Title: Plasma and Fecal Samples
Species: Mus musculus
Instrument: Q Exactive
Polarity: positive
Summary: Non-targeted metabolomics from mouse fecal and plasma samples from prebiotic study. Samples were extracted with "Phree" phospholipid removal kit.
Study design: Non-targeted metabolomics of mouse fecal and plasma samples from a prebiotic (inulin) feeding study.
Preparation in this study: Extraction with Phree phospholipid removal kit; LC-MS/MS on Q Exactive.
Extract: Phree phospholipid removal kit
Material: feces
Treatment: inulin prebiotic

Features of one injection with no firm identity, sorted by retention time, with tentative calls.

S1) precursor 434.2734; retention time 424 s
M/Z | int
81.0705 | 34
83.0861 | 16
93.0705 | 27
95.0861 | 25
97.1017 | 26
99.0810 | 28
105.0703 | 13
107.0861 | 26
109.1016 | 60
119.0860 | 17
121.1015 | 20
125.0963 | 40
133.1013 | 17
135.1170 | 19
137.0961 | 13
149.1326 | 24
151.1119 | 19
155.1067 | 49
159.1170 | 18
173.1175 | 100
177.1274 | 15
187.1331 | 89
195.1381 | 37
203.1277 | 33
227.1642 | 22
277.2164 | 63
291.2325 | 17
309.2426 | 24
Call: C21H40NO8+; most likely C21H36O8 as [M+NH4]+. No structure assigned. A better scan would help confirm this.
Fragment ions: 81.0705 C6H9+; 83.0861 C6H11+; 93.0705 C7H9+; 95.0861 C7H11+; 97.1017 C7H13+; 99.0810 C6H11O+; 105.0703 C8H9+; 107.0861 C8H11+; 109.1016 C8H13+; 119.0860 C9H11+; 121.1015 C9H13+; 125.0963 C8H13O+; 133.1013 C10H13+; 135.1170 C10H15+; 137.0961 C9H13O+; 149.1326 C11H17+; 151.1119 C10H15O+; 155.1067 C9H15O2+; 159.1170 C12H15+; 173.1175 C9H17O3+; 177.1274 C12H17O+; 187.1331 C10H19O3+; 195.1381 C12H19O2+; 203.1277 C10H19O4+; 227.1642 C13H23O3+; 277.2164 C18H29O2+; 291.2325 C19H31O2+; 309.2426 C19H33O3+

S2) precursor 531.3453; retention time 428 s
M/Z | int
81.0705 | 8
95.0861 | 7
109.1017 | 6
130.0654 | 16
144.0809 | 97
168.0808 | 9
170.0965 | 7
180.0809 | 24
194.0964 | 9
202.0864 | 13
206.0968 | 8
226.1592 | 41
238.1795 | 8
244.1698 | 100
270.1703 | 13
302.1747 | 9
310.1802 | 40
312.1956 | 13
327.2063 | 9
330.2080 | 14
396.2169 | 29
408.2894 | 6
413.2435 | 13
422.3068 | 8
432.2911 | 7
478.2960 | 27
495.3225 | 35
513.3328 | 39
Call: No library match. Formula candidates: C30H47N2O6+ 0.42. Low-mass fragments fit 170.0965 C12H12N+, 144.0809 C10H10N+, 130.0654 C9H8N+, 109.1017 C8H13+, 95.0861 C7H11+, 81.0705 C6H9+. Often a marker: 130.0654 (indole methylene); isomers are possible.

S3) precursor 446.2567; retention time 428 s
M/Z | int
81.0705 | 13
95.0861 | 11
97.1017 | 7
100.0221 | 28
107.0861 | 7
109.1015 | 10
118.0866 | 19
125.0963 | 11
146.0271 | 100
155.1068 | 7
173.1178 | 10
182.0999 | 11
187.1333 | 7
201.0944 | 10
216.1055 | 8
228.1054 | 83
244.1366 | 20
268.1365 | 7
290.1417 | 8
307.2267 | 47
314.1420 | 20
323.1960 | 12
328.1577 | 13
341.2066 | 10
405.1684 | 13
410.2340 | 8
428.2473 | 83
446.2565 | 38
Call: C22H40NO6S+; most likely C22H39NO6S as [M+H]+. No structure assigned. A better scan would help confirm this.
Fragment ions: 81.0705 C6H9+; 95.0861 C7H11+; 97.1017 C7H13+; 100.0221 C4H6NS+; 107.0861 C8H11+; 109.1015 C8H13+; 118.0866 C5H12NO2+; 125.0963 C8H13O+; 146.0271 C5H8NO2S+; 155.1068 C9H15O2+; 173.1178 C9H17O3+; 182.0999 C10H16NS+; 187.1333 C10H19O3+; 201.0944 C10H17O2S+; 216.1055 C10H18NO2S+; 228.1054 C11H18NO2S+; 244.1366 C12H22NO2S+; 268.1365 C14H22NO2S+; 290.1417 C13H24NO4S+; 307.2267 C19H31O3+; 314.1420 C15H24NO4S+; 328.1577 C16H26NO4S+; 428.2473 C22H38NO5S+ (loss of H2O); 446.2565 C22H40NO6S+ precursor

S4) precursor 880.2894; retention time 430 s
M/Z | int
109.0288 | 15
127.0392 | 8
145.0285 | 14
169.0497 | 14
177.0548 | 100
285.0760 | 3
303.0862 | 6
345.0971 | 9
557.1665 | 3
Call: [M+NH4]+ of C40H46O21; a weak lead is COc1cc(C=CC(=O)OCC2OC(COC(C)=O)(OC3OC(COC(C)=O)C(O)C(OC(C)=O)C3OC(C)=O)C(OC(=O)C=Cc3ccc(O)c(OC)c3)C2O)ccc1O or something close to it. Class: Carboxylic acids and derivatives.
Possible structures for C40H46O21 [M+NH4]+ (probability): COc1cc(C=CC(=O)OCC2OC(COC(C)=O)(OC3OC(COC(C)=O)C(OC(C)=O)C(O)C3OC(C)=O)C(OC(=O)C=Cc3ccc(O)c(OC)c3)C2O)ccc1O (0.30); COc1cc(C=CC(=O)OCC2OC(COC(C)=O)(OC3OC(COC(C)=O)C(O)C(OC(C)=O)C3OC(C)=O)C(OC(=O)C=Cc3ccc(O)c(OC)c3)C2O)ccc1O (0.19); COc1cc(C=CC(=O)OCC2OC(COC(C)=O)(OC3OC(COC(C)=O)C(OC(C)=O)C(OC(C)=O)C3O)C(OC(=O)C=Cc3ccc(O)c(OC)c3)C2O)ccc1O (0.09); none of these (0.42)
Fragment ions: 109.0288 C6H5O2+; 127.0392 C6H7O3+; 145.0285 C9H5O2+; 169.0497 C8H9O4+; 177.0548 C10H9O3+; 303.0862 C16H15O6+; 345.0971 C18H17O7+

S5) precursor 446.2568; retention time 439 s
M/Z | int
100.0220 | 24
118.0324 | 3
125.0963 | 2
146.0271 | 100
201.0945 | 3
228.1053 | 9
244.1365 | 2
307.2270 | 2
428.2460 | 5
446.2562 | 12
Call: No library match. Formula candidates: C22H40NO6S+ 0.89. The first would be C22H39NO6S as [M+H]+. Under C22H40NO6S+: main product ions: 428.2460 C22H38NO5S+, 228.1053 C11H18NO2S+, 146.0271 C5H8NO2S+, 100.0220 C4H6NS+.

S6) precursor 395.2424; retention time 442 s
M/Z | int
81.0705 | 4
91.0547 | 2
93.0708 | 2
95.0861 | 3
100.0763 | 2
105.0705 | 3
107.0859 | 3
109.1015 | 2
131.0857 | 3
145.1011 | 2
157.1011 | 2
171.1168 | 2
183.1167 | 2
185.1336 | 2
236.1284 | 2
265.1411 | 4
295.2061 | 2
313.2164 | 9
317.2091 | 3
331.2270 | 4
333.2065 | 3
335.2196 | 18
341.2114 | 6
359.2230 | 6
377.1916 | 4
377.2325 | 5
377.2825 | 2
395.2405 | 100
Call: Ion formula probably C20H36NaO6+. A better scan would help confirm this.
Fragment ions: 81.0705 C6H9+; 91.0547 C7H7+; 93.0708 C7H9+; 95.0861 C7H11+; 105.0705 C8H9+; 107.0859 C8H11+; 109.1015 C8H13+; 131.0857 C10H11+; 145.1011 C11H13+; 157.1011 C12H13+; 171.1168 C13H15+; 183.1167 C14H15+; 185.1336 C14H17+; 265.1411 C13H22NaO4+; 317.2091 C18H30NaO3+ (loss of C2H6O3); 335.2196 C18H32NaO4+ (loss of C2H4O2); 377.2325 C20H34NaO5+ (loss of H2O); 395.2405 C20H36NaO6+ precursor

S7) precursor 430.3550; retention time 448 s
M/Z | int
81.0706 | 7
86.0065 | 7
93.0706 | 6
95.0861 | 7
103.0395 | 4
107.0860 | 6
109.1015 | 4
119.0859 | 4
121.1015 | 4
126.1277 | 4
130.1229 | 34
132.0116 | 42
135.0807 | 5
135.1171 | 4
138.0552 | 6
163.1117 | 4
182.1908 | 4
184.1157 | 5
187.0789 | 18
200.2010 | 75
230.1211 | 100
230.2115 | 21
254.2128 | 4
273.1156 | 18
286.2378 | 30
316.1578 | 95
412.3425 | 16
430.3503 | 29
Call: Ion formula probably C24H48NO5+. A better scan would help confirm this. Some main peaks are unassigned, so the spectrum may be mixed.

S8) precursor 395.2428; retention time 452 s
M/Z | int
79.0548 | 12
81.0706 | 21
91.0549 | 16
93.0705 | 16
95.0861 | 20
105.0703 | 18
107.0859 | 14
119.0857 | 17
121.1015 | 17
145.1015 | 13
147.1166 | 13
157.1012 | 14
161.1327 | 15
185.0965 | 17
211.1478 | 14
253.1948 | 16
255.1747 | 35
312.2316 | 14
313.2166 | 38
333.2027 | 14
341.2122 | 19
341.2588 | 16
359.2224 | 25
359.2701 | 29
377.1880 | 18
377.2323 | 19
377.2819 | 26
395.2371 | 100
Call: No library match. No formula scored well. Precursor loses H2O to 377.2323, 2 H2O to 359.2224, 3 H2O to 341.2122. Low-mass fragments fit 161.1327 C12H17+, 157.1012 C12H13+, 147.1166 C11H15+, 145.1015 C11H13+, 121.1015 C9H13+, 119.0857 C9H11+, 107.0859 C8H11+, 105.0703 C8H9+, 95.0861 C7H11+, 93.0705 C7H9+, 91.0549 C7H7+, 81.0706 C6H9+, 79.0548 C6H7+. Often a marker: 91.0549 (benzyl or tropylium); isomers are possible.

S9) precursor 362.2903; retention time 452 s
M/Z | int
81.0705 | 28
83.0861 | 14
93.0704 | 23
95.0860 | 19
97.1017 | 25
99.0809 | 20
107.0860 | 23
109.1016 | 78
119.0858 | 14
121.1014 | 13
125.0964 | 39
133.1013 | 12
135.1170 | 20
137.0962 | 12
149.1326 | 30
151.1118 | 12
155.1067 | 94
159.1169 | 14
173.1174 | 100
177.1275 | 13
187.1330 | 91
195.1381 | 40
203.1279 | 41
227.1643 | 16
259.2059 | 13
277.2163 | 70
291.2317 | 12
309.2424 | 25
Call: C19H40NO5+; most likely C19H36O5 as [M+NH4]+. No structure assigned. Class: Fatty Acyls.
Fragment ions: 81.0705 C6H9+; 83.0861 C6H11+; 93.0704 C7H9+; 95.0860 C7H11+; 97.1017 C7H13+; 99.0809 C6H11O+; 107.0860 C8H11+; 109.1016 C8H13+; 119.0858 C9H11+; 121.1014 C9H13+; 125.0964 C8H13O+; 133.1013 C10H13+; 135.1170 C10H15+; 137.0962 C9H13O+; 149.1326 C11H17+; 151.1118 C10H15O+; 155.1067 C9H15O2+; 159.1169 C12H15+; 173.1174 C9H17O3+; 177.1275 C12H17O+; 187.1330 C10H19O3+; 195.1381 C12H19O2+; 203.1279 C10H19O4+; 259.2059 C18H27O+; 277.2163 C18H29O2+ (loss of CH11NO3); 291.2317 C19H31O2+ (loss of H9NO3); 309.2424 C19H33O3+ (loss of 2 H2O + NH3)

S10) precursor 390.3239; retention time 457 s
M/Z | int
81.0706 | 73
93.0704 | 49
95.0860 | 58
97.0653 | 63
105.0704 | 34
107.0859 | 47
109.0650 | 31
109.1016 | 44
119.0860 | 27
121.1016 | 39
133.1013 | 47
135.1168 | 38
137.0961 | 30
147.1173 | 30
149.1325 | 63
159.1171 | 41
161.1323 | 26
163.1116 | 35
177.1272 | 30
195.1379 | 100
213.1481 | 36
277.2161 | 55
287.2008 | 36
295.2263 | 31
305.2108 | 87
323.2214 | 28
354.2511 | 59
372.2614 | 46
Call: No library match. No formula scored well. Low-mass fragments fit 161.1323 C12H17+, 159.1171 C12H15+, 149.1325 C11H17+, 147.1173 C11H15+, 135.1168 C10H15+, 133.1013 C10H13+, 121.1016 C9H13+, 119.0860 C9H11+, 109.1016 C8H13+, 109.0650 C7H9O+, 107.0859 C8H11+, 105.0704 C8H9+, 97.0653 C6H9O+, 95.0860 C7H11+, 93.0704 C7H9+, 81.0706 C6H9+.

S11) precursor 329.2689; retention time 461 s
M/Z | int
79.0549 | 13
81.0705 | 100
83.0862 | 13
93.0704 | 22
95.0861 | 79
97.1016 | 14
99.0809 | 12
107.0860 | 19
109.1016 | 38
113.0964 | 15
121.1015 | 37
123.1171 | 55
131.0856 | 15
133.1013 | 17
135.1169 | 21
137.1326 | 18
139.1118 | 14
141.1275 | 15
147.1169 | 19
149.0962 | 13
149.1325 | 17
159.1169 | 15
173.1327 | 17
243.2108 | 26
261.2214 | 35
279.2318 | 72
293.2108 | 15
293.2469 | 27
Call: A weak lead: FA 18:1;O2 methyl ester, C19H36O4, [M+H]+.
Fragment ions: 79.0549 C6H7+; 81.0705 C6H9+; 83.0862 C6H11+; 93.0704 C7H9+; 95.0861 C7H11+; 97.1016 C7H13+; 99.0809 C6H11O+; 107.0860 C8H11+; 109.1016 C8H13+; 113.0964 C7H13O+; 121.1015 C9H13+; 123.1171 C9H15+; 131.0856 C10H11+; 133.1013 C10H13+; 135.1169 C10H15+; 137.1326 C10H17+; 139.1118 C9H15O+; 141.1275 C9H17O+; 147.1169 C11H15+; 149.0962 C10H13O+; 149.1325 C11H17+; 159.1169 C12H15+; 173.1327 C13H17+; 243.2108 C18H27+ (loss of CH10O4); 261.2214 C18H29O+ (loss of CH8O3); 279.2318 C18H31O2+ (loss of CH6O2); 293.2469 C19H33O2+ (loss of 2 H2O)

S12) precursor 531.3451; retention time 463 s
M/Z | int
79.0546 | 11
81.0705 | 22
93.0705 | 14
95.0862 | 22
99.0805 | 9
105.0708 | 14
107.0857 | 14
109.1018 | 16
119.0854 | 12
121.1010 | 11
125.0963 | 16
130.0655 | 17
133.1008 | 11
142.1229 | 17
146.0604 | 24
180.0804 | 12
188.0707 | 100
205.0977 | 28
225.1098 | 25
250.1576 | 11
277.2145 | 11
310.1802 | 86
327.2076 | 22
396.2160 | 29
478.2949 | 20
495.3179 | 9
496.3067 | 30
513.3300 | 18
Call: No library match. Formula candidates: C30H47N2O6+ 0.19. Low-mass fragments fit 142.1229 C8H16NO+, 133.1008 C10H13+, 130.0655 C9H8N+, 121.1010 C9H13+, 119.0854 C9H11+, 109.1018 C8H13+, 107.0857 C8H11+, 105.0708 C8H9+, 95.0862 C7H11+, 93.0705 C7H9+, 81.0705 C6H9+, 79.0546 C6H7+. Often a marker: 130.0655 (indole methylene); isomers are possible.

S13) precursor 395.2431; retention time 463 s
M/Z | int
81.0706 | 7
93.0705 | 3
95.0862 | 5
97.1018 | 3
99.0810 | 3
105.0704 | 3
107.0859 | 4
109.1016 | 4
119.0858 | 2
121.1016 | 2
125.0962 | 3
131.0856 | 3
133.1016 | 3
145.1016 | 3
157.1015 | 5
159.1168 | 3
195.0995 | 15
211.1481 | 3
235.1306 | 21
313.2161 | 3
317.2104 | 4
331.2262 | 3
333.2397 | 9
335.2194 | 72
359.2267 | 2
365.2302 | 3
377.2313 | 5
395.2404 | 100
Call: Ion formula probably C20H36NaO6+.
Fragment ions: 81.0706 C6H9+; 93.0705 C7H9+; 95.0862 C7H11+; 99.0810 C6H11O+; 105.0704 C8H9+; 107.0859 C8H11+; 109.1016 C8H13+; 145.1016 C11H13+; 157.1015 C12H13+; 195.0995 C9H16NaO3+; 235.1306 C12H20NaO3+; 331.2262 C19H32NaO3+ (loss of CH2O2 + H2O); 333.2397 C19H34NaO3+ (loss of CH2O3); 335.2194 C18H32NaO4+ (loss of C2H4O2); 377.2313 C20H34NaO5+ (loss of H2O); 395.2404 C20H36NaO6+ precursor

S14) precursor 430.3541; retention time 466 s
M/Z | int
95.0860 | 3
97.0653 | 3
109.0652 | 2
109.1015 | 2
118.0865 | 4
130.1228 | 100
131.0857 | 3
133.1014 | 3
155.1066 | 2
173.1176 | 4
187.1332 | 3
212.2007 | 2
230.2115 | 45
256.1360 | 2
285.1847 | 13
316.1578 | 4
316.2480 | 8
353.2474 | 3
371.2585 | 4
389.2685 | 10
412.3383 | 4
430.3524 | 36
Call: Ion formula probably C24H48NO5+. A better scan would help confirm this.
Fragment ions: 130.1228 C7H16NO+; 230.2115 C13H28NO2+; 316.2480 C17H34NO4+; 430.3524 C24H48NO5+ precursor

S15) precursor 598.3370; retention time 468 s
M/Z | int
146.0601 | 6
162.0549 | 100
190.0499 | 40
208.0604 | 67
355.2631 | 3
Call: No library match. Formula candidates: C34H48NO8+ 0.78; C27H53NO11P+ 0.14. Under C34H48NO8+: main product ions: 208.0604 C10H10NO4+, 190.0499 C10H8NO3+, 162.0549 C9H8NO2+, 146.0601 C9H8NO+.

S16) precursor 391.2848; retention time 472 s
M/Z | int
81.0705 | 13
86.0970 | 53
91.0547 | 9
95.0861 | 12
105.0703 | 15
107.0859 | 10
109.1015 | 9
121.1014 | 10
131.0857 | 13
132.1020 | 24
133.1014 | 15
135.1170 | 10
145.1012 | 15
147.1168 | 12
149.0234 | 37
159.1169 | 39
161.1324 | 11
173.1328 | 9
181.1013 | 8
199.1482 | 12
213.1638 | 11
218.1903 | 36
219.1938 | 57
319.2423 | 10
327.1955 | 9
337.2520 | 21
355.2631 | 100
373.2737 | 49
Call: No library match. No formula scored well. Precursor loses H2O to 373.2737, 2 H2O to 355.2631. Low-mass fragments fit 173.1328 C13H17+, 161.1324 C12H17+, 159.1169 C12H15+, 147.1168 C11H15+, 145.1012 C11H13+, 135.1170 C10H15+, 133.1014 C10H13+, 131.0857 C10H11+, 121.1014 C9H13+, 109.1015 C8H13+, 107.0859 C8H11+, 105.0703 C8H9+, 95.0861 C7H11+, 91.0547 C7H7+, 86.0970 C5H12N+, 81.0705 C6H9+. Often a marker: 86.0970 (leucine or isoleucine immonium); isomers are possible.

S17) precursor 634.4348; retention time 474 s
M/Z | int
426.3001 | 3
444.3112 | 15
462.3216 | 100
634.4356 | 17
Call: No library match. Formula candidates: C36H60NO8+ 0.14.

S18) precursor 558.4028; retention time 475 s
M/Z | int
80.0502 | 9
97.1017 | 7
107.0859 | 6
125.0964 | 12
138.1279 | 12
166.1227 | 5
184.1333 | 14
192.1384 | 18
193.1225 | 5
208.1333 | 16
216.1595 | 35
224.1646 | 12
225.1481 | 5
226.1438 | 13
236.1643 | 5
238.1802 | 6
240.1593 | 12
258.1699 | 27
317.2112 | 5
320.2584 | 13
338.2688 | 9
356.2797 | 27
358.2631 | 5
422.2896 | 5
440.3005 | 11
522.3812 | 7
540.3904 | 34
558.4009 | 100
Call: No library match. Formula candidates: C30H56NO8+ 0.63. The first would be C30H55NO8 as [M+H]+. Under C30H56NO8+: fragments: 540.3904 C30H54NO7+, 522.3812 C30H52NO6+, 440.3005 C24H42NO6+, 356.2797 C20H38NO4+, 338.2688 C20H36NO3+, 320.2584 C20H34NO2+, 258.1699 C13H24NO4+, 240.1593 C13H22NO3+, 238.1802 C14H24NO2+, 236.1643 C14H22NO2+, 226.1438 C12H20NO3+, 225.1481 C13H21O3+, 224.1646 C13H22NO2+, 216.1595 C11H22NO3+, 208.1333 C12H18NO2+, 193.1225 C12H17O2+, 192.1384 C12H18NO+, 184.1333 C10H18NO2+, 166.1227 C10H16NO+, 138.1279 C9H16N+, 125.0964 C8H13O+, 107.0859 C8H11+, 97.1017 C7H13+, 80.0502 C5H6N+. Precursor loses 2 H2O to 522.3812.

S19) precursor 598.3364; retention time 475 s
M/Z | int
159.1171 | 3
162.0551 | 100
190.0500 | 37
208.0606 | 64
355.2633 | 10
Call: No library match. Formula candidates: C34H48NO8+ 0.57; C27H53NO11P+ 0.24. Under C34H48NO8+: peaks explained: 355.2633 C24H35O2+, 208.0606 C10H10NO4+, 190.0500 C10H8NO3+, 162.0551 C9H8NO2+.
